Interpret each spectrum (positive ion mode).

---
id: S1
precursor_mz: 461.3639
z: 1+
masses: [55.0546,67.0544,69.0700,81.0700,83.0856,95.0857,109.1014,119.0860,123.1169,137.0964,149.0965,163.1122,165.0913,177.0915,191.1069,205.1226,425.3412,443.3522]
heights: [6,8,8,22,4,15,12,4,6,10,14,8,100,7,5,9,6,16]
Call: Tentatively 13'-carboxy-alpha-tocopherol, Cc1c(C)c2c(c(C)c1O)CCC(C)(CCCC(C)CCCC(C)CCCC(C)C(=O)O)O2 or a related isomer (C29H48O4, [M+H]+). Likely class: Prenol lipids. Retention 8.1 min.
Peak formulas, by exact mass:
- 55.0546 = C4H7+
- 67.0544 = C5H7+
- 69.0700 = C5H9+
- 81.0700 = C6H9+
- 83.0856 = C6H11+
- 95.0857 = C7H11+
- 109.1014 = C8H13+
- 119.0860 = C9H11+
- 123.1169 = C9H15+
- 137.0964 = C9H13O+
- 149.0965 = C10H13O+
- 163.1122 = C11H15O+
- 165.0913 = C10H13O2+
- 177.0915 = C11H13O2+
- 191.1069 = C12H15O2+
- 205.1226 = C13H17O2+
- 425.3412 = C29H45O2+
- 443.3522 = C29H47O3+
Chance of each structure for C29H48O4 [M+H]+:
- 13'-carboxy-alpha-tocopherol, Cc1c(C)c2c(c(C)c1O)CCC(C)(CCCC(C)CCCC(C)CCCC(C)C(=O)O)O2 0.33
- other 0.67

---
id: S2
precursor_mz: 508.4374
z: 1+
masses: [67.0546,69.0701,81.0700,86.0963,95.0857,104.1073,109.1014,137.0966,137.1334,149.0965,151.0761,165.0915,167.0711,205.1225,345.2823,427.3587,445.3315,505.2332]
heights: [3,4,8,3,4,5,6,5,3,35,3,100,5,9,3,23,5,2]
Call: Likely formula C31H54O4 ([M+NH4]+, ion C31H58NO4+). Likely class: Prenol lipids. Retention 8.1 min.
Peak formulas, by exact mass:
- 81.0700 = C6H9+
- 95.0857 = C7H11+
- 109.1014 = C8H13+
- 137.0966 = C9H13O+
- 149.0965 = C10H13O+
- 165.0915 = C10H13O2+
- 167.0711 = C9H11O3+
- 205.1225 = C13H17O2+
- 427.3587 = C29H47O2+

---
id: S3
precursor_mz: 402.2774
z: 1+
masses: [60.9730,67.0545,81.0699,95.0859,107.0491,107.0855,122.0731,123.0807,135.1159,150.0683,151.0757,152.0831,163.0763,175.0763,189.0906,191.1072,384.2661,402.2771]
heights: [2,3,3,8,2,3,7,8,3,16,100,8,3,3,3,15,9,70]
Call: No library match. Formula candidates: C23H36N3O3+ 0.57. If right, neutral C23H35N3O3, [M+H]+. Under C23H36N3O3+: fragment formulas: 384.2661 C23H34N3O2+, 191.1072 C12H15O2+, 152.0831 C7H10N3O+, 151.0757 C9H11O2+, 123.0807 C8H11O+, 95.0859 C7H11+. Retention 8.1 min.

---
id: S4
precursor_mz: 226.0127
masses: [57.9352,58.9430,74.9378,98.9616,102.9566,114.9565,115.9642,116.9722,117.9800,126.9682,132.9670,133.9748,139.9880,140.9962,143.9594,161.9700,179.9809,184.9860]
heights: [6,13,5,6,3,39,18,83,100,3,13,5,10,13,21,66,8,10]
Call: Reads as inorganic or metal-containing ion. Retention 8.1 min.

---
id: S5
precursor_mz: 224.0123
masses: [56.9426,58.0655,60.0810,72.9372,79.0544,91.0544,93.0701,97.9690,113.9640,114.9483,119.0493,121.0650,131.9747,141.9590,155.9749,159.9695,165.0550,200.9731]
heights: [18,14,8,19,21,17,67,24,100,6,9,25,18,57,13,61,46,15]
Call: Reads as inorganic or metal-containing ion. Retention 8.1 min.

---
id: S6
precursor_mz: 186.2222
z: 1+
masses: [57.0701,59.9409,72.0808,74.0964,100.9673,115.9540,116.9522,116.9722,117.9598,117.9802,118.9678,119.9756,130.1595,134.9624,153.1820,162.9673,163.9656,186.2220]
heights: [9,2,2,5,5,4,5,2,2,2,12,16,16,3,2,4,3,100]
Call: The ion is C12H28N+. Retention 8.1 min.

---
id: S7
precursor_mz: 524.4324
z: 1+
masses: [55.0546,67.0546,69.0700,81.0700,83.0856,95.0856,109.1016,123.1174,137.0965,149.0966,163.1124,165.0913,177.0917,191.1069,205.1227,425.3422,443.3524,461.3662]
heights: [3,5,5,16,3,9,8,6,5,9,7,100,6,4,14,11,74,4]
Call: Likely formula C31H54O5 ([M+NH4]+, ion C31H58NO5+). Likely class: Prenol lipids. Retention 8.1 min.
Peak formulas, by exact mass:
- 67.0546 = C5H7+
- 69.0700 = C5H9+
- 81.0700 = C6H9+
- 95.0856 = C7H11+
- 109.1016 = C8H13+
- 123.1174 = C9H15+
- 137.0965 = C9H13O+
- 149.0966 = C10H13O+
- 163.1124 = C11H15O+
- 165.0913 = C10H13O2+
- 177.0917 = C11H13O2+
- 191.1069 = C12H15O2+
- 205.1227 = C13H17O2+
- 425.3422 = C29H45O2+
- 443.3524 = C29H47O3+
- 461.3662 = C29H49O4+

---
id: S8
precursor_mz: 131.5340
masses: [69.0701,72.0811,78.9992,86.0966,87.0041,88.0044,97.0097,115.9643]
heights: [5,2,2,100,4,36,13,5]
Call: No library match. Formula: undetermined. Retention 8.1 min.

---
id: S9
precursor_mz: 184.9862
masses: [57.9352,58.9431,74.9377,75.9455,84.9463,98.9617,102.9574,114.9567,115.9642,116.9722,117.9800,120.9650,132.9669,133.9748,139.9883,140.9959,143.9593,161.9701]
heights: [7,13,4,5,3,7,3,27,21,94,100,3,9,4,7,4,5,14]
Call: Reads as inorganic or metal-containing ion. Retention 8.2 min.

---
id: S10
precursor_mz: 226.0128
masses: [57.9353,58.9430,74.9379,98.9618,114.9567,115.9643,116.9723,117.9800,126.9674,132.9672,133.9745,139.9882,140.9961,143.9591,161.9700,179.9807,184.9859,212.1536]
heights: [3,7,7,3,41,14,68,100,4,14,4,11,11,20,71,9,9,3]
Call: Reads as inorganic or metal-containing ion. Retention 8.2 min.

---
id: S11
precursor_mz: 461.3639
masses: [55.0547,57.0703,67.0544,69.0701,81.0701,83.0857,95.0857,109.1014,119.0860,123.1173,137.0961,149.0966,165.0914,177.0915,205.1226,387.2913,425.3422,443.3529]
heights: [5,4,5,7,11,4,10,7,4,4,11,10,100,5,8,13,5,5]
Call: Tentatively 13'-carboxy-alpha-tocopherol, Cc1c(C)c2c(c(C)c1O)CCC(C)(CCCC(C)CCCC(C)CCCC(C)C(=O)O)O2 or a related isomer (C29H48O4, [M+H]+). Likely class: Prenol lipids. Retention 8.2 min.
Peak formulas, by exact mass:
- 55.0547 = C4H7+
- 57.0703 = C4H9+
- 67.0544 = C5H7+
- 69.0701 = C5H9+
- 81.0701 = C6H9+
- 83.0857 = C6H11+
- 95.0857 = C7H11+
- 109.1014 = C8H13+
- 137.0961 = C9H13O+
- 149.0966 = C10H13O+
- 165.0914 = C10H13O2+
- 177.0915 = C11H13O2+
- 205.1226 = C13H17O2+
- 387.2913 = C25H39O3+
- 425.3422 = C29H45O2+
- 443.3529 = C29H47O3+
Chance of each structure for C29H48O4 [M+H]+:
- 13'-carboxy-alpha-tocopherol, Cc1c(C)c2c(c(C)c1O)CCC(C)(CCCC(C)CCCC(C)CCCC(C)C(=O)O)O2 0.53
- other 0.47

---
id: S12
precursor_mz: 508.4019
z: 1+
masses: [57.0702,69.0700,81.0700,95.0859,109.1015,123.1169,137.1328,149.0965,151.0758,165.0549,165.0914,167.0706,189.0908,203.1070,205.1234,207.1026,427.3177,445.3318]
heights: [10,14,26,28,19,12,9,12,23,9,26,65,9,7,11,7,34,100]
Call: Likely formula C30H50O5 ([M+NH4]+, ion C30H54NO5+). A better scan would help confirm this. Retention 8.2 min.
Peak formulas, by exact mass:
- 57.0702 = C4H9+
- 69.0700 = C5H9+
- 81.0700 = C6H9+
- 95.0859 = C7H11+
- 109.1015 = C8H13+
- 123.1169 = C9H15+
- 137.1328 = C10H17+
- 149.0965 = C10H13O+
- 151.0758 = C9H11O2+
- 165.0549 = C9H9O3+
- 165.0914 = C10H13O2+
- 167.0706 = C9H11O3+
- 189.0908 = C12H13O2+
- 203.1070 = C13H15O2+
- 205.1234 = C13H17O2+
- 207.1026 = C12H15O3+
- 445.3318 = C28H45O4+

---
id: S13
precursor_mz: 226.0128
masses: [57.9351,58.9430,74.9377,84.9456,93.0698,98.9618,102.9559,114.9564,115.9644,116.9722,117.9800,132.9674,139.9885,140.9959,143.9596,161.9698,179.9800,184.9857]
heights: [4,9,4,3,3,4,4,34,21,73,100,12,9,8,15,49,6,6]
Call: Reads as inorganic or metal-containing ion. Retention 8.2 min.

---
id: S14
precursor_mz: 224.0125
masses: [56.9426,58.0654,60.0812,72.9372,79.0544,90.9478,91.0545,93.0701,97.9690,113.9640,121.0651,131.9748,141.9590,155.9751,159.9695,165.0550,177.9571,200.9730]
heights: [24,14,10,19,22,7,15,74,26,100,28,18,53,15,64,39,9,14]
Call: Reads as inorganic or metal-containing ion. Retention 8.2 min.

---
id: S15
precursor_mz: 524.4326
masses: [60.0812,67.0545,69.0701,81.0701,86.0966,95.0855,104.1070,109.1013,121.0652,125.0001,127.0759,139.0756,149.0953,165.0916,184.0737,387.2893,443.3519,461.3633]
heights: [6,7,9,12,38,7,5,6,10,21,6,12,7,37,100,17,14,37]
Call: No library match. Formula: undetermined. Small ions: 109.1013 C8H13+, 104.1070 C5H14NO+, 86.0966 C5H12N+, 81.0701 C6H9+, 69.0701 C5H9+, 67.0545 C5H7+, 60.0812 C3H10N+. Retention 8.2 min.

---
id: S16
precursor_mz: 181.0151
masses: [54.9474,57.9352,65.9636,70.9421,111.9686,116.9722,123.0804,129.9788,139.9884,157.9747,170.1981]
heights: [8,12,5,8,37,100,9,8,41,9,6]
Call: Reads as inorganic or metal-containing ion. Retention 8.3 min.

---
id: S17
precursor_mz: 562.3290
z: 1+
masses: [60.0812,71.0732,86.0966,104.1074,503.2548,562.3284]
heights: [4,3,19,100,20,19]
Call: Tentatively the lipid LPC 18:0 (C26H54NO7P, [M+K]+). Retention 8.3 min.
Peak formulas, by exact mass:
- 86.0966 = C5H12N+
- 104.1074 = C5H14NO+
- 503.2548 = C23H45KO7P+
- 562.3284 = C26H54KNO7P+ (precursor)

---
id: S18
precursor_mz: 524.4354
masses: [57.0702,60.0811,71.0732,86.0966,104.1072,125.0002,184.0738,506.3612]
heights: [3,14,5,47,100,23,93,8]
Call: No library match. Formula: undetermined. Small ions: 104.1072 C5H14NO+, 86.0966 C5H12N+, 60.0811 C3H10N+. Possible markers: 104.1072 (choline). Retention 8.3 min.

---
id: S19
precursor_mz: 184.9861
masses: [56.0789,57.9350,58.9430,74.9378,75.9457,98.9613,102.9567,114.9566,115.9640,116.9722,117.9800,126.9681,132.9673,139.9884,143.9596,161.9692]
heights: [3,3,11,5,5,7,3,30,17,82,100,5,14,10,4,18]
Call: Reads as inorganic or metal-containing ion. Retention 8.3 min.

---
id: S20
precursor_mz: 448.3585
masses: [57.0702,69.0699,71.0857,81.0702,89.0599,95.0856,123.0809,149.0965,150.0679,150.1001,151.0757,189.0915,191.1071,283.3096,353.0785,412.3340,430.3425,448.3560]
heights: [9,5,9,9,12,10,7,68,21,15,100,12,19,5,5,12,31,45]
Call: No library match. Formula: undetermined. Small ions: 95.0856 C7H11+, 89.0599 C4H9O2+, 81.0702 C6H9+, 71.0857 C5H11+, 69.0699 C5H9+, 57.0702 C4H9+. Retention 8.3 min.

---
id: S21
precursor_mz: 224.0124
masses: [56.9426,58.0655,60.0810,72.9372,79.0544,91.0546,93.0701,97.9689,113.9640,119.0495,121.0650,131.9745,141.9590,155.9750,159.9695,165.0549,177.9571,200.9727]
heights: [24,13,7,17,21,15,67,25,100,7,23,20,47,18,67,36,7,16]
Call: Reads as inorganic or metal-containing ion. Retention 8.4 min.

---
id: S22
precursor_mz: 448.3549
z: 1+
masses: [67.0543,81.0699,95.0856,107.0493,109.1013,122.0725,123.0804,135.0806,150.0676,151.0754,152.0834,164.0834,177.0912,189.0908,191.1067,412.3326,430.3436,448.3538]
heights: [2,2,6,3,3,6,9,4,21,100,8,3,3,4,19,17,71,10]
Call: Best ion formula, uncertain: C28H47O4+. What was isolated is the M+1 isotope of that ion. Retention 8.5 min.

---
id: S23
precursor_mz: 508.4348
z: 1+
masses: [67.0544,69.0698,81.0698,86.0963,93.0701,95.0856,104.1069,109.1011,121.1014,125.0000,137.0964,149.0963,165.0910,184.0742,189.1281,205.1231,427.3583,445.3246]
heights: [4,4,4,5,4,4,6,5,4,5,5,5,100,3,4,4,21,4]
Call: Likely formula C31H54O4 ([M+NH4]+, ion C31H58NO4+). A better scan would help confirm this. Retention 8.5 min.
Peak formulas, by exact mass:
- 67.0544 = C5H7+
- 69.0698 = C5H9+
- 81.0698 = C6H9+
- 95.0856 = C7H11+
- 109.1011 = C8H13+
- 137.0964 = C9H13O+
- 149.0963 = C10H13O+
- 165.0910 = C10H13O2+
- 189.1281 = C13H17O+
- 205.1231 = C13H17O2+
- 427.3583 = C29H47O2+

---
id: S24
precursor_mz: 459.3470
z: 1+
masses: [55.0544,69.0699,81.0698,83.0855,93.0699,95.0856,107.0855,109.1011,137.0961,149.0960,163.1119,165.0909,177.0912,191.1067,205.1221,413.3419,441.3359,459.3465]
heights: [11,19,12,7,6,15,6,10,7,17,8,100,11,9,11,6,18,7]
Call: Likely formula C29H46O4 ([M+H]+, ion C29H47O4+). Likely class: Prenol lipids. Retention 8.6 min.
Peak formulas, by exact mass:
- 55.0544 = C4H7+
- 69.0699 = C5H9+
- 81.0698 = C6H9+
- 83.0855 = C6H11+
- 93.0699 = C7H9+
- 95.0856 = C7H11+
- 107.0855 = C8H11+
- 109.1011 = C8H13+
- 137.0961 = C9H13O+
- 149.0960 = C10H13O+
- 163.1119 = C11H15O+
- 165.0909 = C10H13O2+
- 177.0912 = C11H13O2+
- 191.1067 = C12H15O2+
- 205.1221 = C13H17O2+
- 413.3419 = C28H45O2+
- 441.3359 = C29H45O3+
- 459.3465 = C29H47O4+ (precursor)
Chance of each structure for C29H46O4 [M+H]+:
- CC(=CCCC(C)CCCC(C)CCCC1(C)CCc2c(C)c(O)c(C)c(C)c2O1)C(=O)O (in silico) 0.14
- Cc1c(C)c2c(c(C=O)c1O)CCC(C)(C(=O)CCC(C)CCCC(C)CCCC(C)C)O2 0.10
- other 0.76

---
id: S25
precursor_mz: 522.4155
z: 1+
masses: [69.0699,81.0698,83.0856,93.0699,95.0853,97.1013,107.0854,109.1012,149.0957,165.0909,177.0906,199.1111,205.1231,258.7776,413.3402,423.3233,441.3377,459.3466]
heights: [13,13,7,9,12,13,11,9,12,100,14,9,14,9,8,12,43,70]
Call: Likely formula C31H52O5 ([M+NH4]+, ion C31H56NO5+). Likely class: Prenol lipids. Retention 8.6 min.
Peak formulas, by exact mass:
- 69.0699 = C5H9+
- 81.0698 = C6H9+
- 83.0856 = C6H11+
- 93.0699 = C7H9+
- 95.0853 = C7H11+
- 97.1013 = C7H13+
- 107.0854 = C8H11+
- 109.1012 = C8H13+
- 149.0957 = C10H13O+
- 165.0909 = C10H13O2+
- 177.0906 = C11H13O2+
- 199.1111 = C14H15O+
- 205.1231 = C13H17O2+
- 413.3402 = C28H45O2+
- 441.3377 = C29H45O3+
- 459.3466 = C29H47O4+

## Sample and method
Organism or sample type: Mus musculus
Acquired on: Q Exactive
Study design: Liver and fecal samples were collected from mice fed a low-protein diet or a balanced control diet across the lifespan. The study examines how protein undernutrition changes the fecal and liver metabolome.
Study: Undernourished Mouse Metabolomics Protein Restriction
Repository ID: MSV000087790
